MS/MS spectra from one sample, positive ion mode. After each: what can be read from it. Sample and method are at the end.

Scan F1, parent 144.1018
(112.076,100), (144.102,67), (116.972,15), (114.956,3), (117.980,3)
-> By mass alone: 112.076 C6H10NO+. RT = 0.6 min

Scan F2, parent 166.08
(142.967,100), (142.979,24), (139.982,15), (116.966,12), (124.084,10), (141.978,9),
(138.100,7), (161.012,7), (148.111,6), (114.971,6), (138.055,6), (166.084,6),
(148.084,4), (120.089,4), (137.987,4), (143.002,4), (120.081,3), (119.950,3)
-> Unassigned. RT = 0.7 min

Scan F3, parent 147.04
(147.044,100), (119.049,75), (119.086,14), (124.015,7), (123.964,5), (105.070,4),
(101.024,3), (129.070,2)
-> No annotation. RT = 0.7 min

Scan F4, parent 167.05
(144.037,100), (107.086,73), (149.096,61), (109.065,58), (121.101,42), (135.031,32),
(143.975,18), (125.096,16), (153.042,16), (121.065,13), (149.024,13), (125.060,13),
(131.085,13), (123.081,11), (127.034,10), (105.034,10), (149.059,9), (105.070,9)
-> By mass alone: 105.070 C8H9+. RT = 1.1 min

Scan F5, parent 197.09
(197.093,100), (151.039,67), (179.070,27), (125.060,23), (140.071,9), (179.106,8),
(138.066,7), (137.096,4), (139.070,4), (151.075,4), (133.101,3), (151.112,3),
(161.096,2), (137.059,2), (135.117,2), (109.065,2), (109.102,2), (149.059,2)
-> By mass alone: 138.066 C6H8N3O+. RT = 1.1 min

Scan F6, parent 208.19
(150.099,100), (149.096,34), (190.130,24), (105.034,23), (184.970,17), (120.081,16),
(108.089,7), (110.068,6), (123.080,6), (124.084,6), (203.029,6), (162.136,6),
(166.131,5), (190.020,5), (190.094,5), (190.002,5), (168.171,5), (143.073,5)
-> Not annotated. RT = 1.9 min

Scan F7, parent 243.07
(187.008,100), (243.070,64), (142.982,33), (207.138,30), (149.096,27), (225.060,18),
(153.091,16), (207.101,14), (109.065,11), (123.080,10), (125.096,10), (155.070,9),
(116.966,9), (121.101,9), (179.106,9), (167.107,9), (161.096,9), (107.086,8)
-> By mass alone: 155.070 C8H11O3+, 149.096 C10H13O+, 125.096 C8H13O+, 123.080 C8H11O+, 121.101 C9H13+, 109.065 C7H9O+, 107.086 C8H11+. RT = 2.0 min

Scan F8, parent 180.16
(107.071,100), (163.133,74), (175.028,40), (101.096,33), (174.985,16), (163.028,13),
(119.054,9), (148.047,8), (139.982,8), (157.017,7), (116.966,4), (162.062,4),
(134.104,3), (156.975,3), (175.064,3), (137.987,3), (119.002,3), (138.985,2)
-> By mass alone: 163.133 C8H19O3+, 107.071 C4H11O3+. RT = 2.0 min

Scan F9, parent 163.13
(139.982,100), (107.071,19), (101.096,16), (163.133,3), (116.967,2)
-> No annotation. RT = 2.1 min

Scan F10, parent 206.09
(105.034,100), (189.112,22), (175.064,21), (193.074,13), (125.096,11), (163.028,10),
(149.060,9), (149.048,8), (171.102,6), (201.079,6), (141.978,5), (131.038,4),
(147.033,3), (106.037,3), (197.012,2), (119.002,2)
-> By mass alone: 171.102 C9H15O3+. RT = 2.4 min

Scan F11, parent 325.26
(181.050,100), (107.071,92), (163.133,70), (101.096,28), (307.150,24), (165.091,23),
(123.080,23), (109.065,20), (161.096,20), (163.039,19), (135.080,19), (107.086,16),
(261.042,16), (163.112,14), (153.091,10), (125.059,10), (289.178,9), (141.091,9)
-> Possibly a dimer of the ion at 163.133. By mass alone: 163.133 C8H19O3+, 125.059 C7H9O2+, 123.080 C8H11O+, 109.065 C7H9O+, 107.086 C8H11+, 107.071 C4H11O3+, 101.096 C6H13O+. RT = 2.4 min

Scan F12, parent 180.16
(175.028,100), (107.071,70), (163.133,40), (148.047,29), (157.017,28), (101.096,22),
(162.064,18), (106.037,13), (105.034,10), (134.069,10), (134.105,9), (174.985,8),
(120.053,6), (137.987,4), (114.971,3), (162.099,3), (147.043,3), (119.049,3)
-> By mass alone: 163.133 C8H19O3+, 107.071 C4H11O3+. RT = 2.5 min

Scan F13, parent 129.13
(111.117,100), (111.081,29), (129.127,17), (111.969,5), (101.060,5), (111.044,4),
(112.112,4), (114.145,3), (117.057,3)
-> Unassigned. RT = 2.5 min

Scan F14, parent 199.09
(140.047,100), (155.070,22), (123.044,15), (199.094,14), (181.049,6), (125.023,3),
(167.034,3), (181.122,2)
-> Unknown. RT = 2.5 min

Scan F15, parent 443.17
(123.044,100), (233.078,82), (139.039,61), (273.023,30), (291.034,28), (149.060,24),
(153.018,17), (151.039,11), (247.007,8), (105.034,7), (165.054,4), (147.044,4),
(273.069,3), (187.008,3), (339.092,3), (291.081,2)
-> By mass alone: 139.039 C7H7O3+, 123.044 C7H7O2+. RT = 2.6 min

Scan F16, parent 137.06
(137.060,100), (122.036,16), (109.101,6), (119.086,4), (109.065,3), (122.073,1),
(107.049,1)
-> By mass alone: 109.065 C7H9O+, 107.049 C7H7O+. RT = 2.7 min

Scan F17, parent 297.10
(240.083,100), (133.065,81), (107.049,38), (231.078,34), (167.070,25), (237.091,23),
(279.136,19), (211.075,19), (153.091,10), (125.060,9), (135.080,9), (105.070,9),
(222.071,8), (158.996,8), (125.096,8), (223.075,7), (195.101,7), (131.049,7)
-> By mass alone: 135.080 C9H11O+, 125.096 C8H13O+, 125.060 C7H9O2+, 107.049 C7H7O+, 105.070 C8H9+. RT = 2.8 min

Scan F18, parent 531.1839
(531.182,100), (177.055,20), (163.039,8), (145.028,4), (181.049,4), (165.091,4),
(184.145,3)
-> Unassigned. RT = 3.0 min

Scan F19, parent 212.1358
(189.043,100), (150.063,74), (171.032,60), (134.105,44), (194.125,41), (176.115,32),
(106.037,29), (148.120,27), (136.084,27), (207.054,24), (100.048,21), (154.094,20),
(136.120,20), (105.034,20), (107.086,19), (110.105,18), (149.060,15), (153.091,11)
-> Ion formula C12H19O3+; adduct and structure open. What was isolated is the M+1 isotope of that ion. RT = 3.2 min

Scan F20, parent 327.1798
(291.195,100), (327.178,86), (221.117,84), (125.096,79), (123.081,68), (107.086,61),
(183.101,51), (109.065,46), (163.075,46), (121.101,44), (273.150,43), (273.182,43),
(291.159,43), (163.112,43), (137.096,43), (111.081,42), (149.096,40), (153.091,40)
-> By mass alone: 163.112 C11H15O+, 149.096 C10H13O+, 137.096 C9H13O+, 125.096 C8H13O+, 123.081 C8H11O+, 121.101 C9H13+, 111.081 C7H11O+, 109.065 C7H9O+, 107.086 C8H11+. RT = 3.2 min

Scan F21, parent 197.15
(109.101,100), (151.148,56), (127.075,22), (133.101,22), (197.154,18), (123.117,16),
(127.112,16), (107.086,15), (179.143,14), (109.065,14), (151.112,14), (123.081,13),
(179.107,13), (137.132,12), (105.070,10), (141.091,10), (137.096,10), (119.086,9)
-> Not annotated. RT = 3.4 min

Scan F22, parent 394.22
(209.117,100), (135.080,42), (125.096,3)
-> By mass alone: 135.080 C9H11O+. RT = 3.5 min

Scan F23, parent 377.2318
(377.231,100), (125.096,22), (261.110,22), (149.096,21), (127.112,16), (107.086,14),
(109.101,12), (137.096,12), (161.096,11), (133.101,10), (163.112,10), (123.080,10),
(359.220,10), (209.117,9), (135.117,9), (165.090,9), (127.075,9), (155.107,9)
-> By mass alone: 163.112 C11H15O+, 155.107 C9H15O2+, 137.096 C9H13O+, 135.117 C10H15+, 133.101 C10H13+, 127.112 C8H15O+, 127.075 C7H11O2+, 125.096 C8H13O+, 123.080 C8H11O+, 109.101 C8H13+, 107.086 C8H11+. RT = 3.9 min

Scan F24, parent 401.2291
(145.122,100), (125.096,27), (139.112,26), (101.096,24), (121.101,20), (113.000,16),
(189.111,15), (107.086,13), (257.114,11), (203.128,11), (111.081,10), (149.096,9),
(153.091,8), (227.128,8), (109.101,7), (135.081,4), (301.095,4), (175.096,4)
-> By mass alone: 149.096 C10H13O+, 145.122 C8H17O2+, 139.112 C9H15O+, 125.096 C8H13O+, 121.101 C9H13+, 111.081 C7H11O+, 109.101 C8H13+, 107.086 C8H11+, 101.096 C6H13O+. RT = 4.0 min

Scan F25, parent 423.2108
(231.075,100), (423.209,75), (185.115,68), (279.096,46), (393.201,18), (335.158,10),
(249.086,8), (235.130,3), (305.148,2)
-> Unknown. RT = 4.1 min

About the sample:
Listed for the study as a whole: Homo sapiens, Felis catus
Instrument: qExactive
Study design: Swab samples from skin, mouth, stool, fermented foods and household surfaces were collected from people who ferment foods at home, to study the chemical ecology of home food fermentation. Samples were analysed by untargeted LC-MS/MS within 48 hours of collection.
Extract: 70% methanol swab extract
Method: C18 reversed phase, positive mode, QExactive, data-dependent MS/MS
Dataset: Fermentation Festival Samples GNPS
